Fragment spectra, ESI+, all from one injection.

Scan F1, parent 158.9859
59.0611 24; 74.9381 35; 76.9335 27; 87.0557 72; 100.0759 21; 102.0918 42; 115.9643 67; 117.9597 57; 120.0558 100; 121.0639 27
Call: No formula scored well. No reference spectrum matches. Elutes at 3.6 min.

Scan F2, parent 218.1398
95.0608 60 [C5H7N2+]; 110.0716 82 [C5H8N3+]; 134.0712 68 [C7H8N3+ loss of C4H8N2]; 135.0665 73 [C6H7N4+ loss of C5H9N]; 136.0869 83 [C7H10N3+ loss of C4H6N2]; 137.0824 72 [C6H9N4+ loss of C5H7N]; 149.0821 57 [C7H9N4+ loss of C4H7N]; 175.0979 100 [C9H11N4+ loss of C2H5N]; 176.0928 96 [C8H10N5+ loss of C3H6]; 218.1403 89 [precursor]
Call: Tentative composition C11H16N5+. This spectrum alone may not be enough to confirm it. Elutes at 4.1 min.

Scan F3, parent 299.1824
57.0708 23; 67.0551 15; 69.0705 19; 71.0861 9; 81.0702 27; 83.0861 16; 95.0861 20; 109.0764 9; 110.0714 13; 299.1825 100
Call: By mass alone: 110.0714 C5H8N3+, 95.0861 C7H11+, 83.0861 C6H11+, 81.0702 C6H9+, 71.0861 C5H11+, 69.0705 C5H9+, 67.0551 C5H7+, 57.0708 C4H9+. Tentative formulas, best first: C12H23N6O3+ (score 0.22, explains 92%). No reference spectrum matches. Elutes at 4.4 min.

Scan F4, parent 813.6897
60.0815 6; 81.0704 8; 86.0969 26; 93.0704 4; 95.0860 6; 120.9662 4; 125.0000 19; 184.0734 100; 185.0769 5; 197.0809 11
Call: By mass alone: 95.0860 C7H11+, 86.0969 C5H12N+, 81.0704 C6H9+, 60.0815 C3H10N+. No formula scored well. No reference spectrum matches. Elutes at 4.9 min.

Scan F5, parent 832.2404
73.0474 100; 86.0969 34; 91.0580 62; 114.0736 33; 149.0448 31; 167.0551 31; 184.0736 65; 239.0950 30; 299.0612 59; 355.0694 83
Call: Reads as siloxane background ion. Elutes at 5.0 min.

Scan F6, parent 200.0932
66.0344 22 [C4H4N+]; 74.0970 19; 91.0547 40 [C7H7+]; 93.0452 16 [C5H5N2+]; 118.0401 26 [C6H4N3+ loss of C4H6N2]; 120.0559 31 [C6H6N3+ loss of C4H4N2]; 159.0666 22 [C8H7N4+ loss of C2H3N]; 160.0743 27 [C8H8N4+•]; 161.0822 100 [C8H9N4+ loss of C2HN]; 200.0929 40 [precursor]
Call: Tentative composition C10H10N5+. Another ion of the same compound would help confirm this. Elutes at 5.2 min.

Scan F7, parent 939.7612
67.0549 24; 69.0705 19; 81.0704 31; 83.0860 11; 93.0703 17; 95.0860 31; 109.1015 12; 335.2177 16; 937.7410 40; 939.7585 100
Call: By mass alone: 109.1015 C8H13+, 95.0860 C7H11+, 93.0703 C7H9+, 83.0860 C6H11+, 81.0704 C6H9+, 69.0705 C5H9+, 67.0549 C5H7+. No formula scored well. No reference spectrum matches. Elutes at 5.3 min.

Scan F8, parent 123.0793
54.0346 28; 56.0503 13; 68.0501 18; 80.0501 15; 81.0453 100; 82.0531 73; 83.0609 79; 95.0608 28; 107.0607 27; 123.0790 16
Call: By mass alone: 107.0607 C6H7N2+, 95.0608 C5H7N2+, 83.0609 C4H7N2+, 81.0453 C4H5N2+, 80.0501 C5H6N+, 68.0501 C4H6N+, 56.0503 C3H6N+, 54.0346 C3H4N+. No formula scored well. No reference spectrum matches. Elutes at 5.3 min.

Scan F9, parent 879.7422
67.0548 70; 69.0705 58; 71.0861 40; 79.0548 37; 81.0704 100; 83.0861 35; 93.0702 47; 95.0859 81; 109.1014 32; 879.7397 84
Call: By mass alone: 109.1014 C8H13+, 95.0859 C7H11+, 93.0702 C7H9+, 83.0861 C6H11+, 81.0704 C6H9+, 79.0548 C6H7+, 71.0861 C5H11+, 69.0705 C5H9+, 67.0548 C5H7+. No formula scored well. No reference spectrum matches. Elutes at 5.3 min.

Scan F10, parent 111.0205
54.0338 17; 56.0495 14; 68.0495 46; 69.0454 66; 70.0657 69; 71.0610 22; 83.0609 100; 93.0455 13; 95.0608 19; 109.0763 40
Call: No formula scored well. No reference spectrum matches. Elutes at 5.3 min.

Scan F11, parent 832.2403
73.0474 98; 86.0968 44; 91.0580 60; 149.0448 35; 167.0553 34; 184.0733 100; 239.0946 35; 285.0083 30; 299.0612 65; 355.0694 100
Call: By mass alone: 86.0968 C5H12N+. No formula scored well. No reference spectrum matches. Elutes at 5.4 min.

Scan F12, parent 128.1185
57.0454 21 [C2H5N2+ loss of C4H9N]; 58.0658 22 [C3H8N+ loss of C3H6N2]; 59.0611 37 [C2H7N2+ loss of C4H7N]; 70.0657 41 [C4H8N+ loss of C2H6N2]; 82.0656 40 [C5H8N+ loss of CH6N2]; 84.0449 100; 84.0813 37 [C5H10N+ loss of CH4N2]; 86.0605 34; 111.0919 64 [C6H11N2+ loss of NH3]; 126.0662 19
Call: Ion formula C6H14N3+; adduct and structure open. Elutes at 5.7 min.

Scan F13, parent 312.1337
57.0706 82 [C4H9+]; 71.0861 41 [C5H11+]; 81.0704 44 [C6H9+]; 91.0546 51 [C7H7+]; 95.0859 50 [C7H11+]; 172.0869 54 [C10H10N3+]; 230.1399 100; 254.1401 36; 271.9823 43; 310.1340 65
Call: Tentative composition C17H18N3O3+. This spectrum alone may not be enough to confirm it. Elutes at 5.7 min.

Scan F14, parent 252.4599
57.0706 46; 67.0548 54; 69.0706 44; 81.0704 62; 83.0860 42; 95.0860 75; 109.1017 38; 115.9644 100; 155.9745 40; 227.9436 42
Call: No formula scored well. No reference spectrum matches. Elutes at 5.8 min.

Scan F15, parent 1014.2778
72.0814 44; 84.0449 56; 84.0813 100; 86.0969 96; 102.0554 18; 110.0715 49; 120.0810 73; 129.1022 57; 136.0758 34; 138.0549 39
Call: By mass alone: 120.0810 C8H10N+, 110.0715 C5H8N3+, 102.0554 C4H8NO2+, 86.0969 C5H12N+, 84.0813 C5H10N+, 84.0449 C4H6NO+, 72.0814 C4H10N+. No formula scored well. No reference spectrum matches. Elutes at 5.9 min.

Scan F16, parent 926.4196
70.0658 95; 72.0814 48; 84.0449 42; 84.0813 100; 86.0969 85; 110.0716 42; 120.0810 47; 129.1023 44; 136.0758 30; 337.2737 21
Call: By mass alone: 120.0810 C8H10N+, 110.0716 C5H8N3+, 86.0969 C5H12N+, 84.0813 C5H10N+, 84.0449 C4H6NO+, 72.0814 C4H10N+, 70.0658 C4H8N+. No formula scored well. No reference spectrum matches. Elutes at 5.9 min.

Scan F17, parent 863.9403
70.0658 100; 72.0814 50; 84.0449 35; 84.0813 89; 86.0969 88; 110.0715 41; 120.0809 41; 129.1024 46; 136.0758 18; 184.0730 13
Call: By mass alone: 120.0809 C8H10N+, 110.0715 C5H8N3+, 86.0969 C5H12N+, 84.0813 C5H10N+, 84.0449 C4H6NO+, 72.0814 C4H10N+, 70.0658 C4H8N+. No formula scored well. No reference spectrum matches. Elutes at 5.9 min.

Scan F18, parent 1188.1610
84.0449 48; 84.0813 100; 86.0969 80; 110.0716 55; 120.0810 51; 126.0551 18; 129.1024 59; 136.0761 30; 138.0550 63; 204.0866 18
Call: By mass alone: 136.0761 C8H10NO+, 129.1024 C6H13N2O+, 120.0810 C8H10N+, 110.0716 C5H8N3+, 86.0969 C5H12N+, 84.0813 C5H10N+, 84.0449 C4H6NO+. No formula scored well. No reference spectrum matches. Elutes at 6.0 min.

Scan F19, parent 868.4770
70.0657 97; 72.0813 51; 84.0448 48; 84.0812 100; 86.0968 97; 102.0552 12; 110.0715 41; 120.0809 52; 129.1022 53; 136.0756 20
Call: By mass alone: 120.0809 C8H10N+, 110.0715 C5H8N3+, 102.0552 C4H8NO2+, 86.0968 C5H12N+, 84.0812 C5H10N+, 84.0448 C4H6NO+, 72.0813 C4H10N+, 70.0657 C4H8N+. No formula scored well. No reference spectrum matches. Elutes at 6.0 min.

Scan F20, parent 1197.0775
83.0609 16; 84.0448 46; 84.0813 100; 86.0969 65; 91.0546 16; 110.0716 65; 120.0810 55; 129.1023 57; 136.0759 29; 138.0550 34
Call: By mass alone: 120.0810 C8H10N+, 110.0716 C5H8N3+, 91.0546 C7H7+, 86.0969 C5H12N+, 84.0813 C5H10N+, 84.0448 C4H6NO+, 83.0609 C4H7N2+. No formula scored well. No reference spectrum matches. Elutes at 6.1 min.

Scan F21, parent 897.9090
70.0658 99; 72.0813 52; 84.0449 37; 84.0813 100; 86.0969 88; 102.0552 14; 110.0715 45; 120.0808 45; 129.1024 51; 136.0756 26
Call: By mass alone: 120.0808 C8H10N+, 110.0715 C5H8N3+, 102.0552 C4H8NO2+, 86.0969 C5H12N+, 84.0813 C5H10N+, 84.0449 C4H6NO+, 72.0813 C4H10N+, 70.0658 C4H8N+. No formula scored well. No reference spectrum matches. Elutes at 6.1 min.

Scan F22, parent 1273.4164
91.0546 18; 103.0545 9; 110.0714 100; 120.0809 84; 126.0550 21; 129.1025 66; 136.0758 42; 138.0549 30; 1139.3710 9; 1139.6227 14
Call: By mass alone: 129.1025 C6H13N2O+, 120.0809 C8H10N+, 110.0714 C5H8N3+, 103.0545 C8H7+, 91.0546 C7H7+. No formula scored well. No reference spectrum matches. Elutes at 6.1 min.

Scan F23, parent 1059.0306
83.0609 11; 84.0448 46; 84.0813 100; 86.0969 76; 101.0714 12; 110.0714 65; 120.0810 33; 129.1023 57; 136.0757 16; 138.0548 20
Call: By mass alone: 120.0810 C8H10N+, 110.0714 C5H8N3+, 101.0714 C4H9N2O+, 86.0969 C5H12N+, 84.0813 C5H10N+, 84.0448 C4H6NO+, 83.0609 C4H7N2+. No formula scored well. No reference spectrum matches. Elutes at 6.2 min.

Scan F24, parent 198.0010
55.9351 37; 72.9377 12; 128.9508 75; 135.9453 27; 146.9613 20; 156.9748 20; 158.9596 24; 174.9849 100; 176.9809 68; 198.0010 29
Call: No formula scored well. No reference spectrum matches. Elutes at 7.3 min.

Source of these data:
Species: Mus musculus
Instrument: Q Exactive
Extract: methanol-water (1:1)
Latitude and longitude as deposited: 35.19 N, 97.44 W
Material: heart slices
Method: C8 column, positive mode, Q Exactive
Project: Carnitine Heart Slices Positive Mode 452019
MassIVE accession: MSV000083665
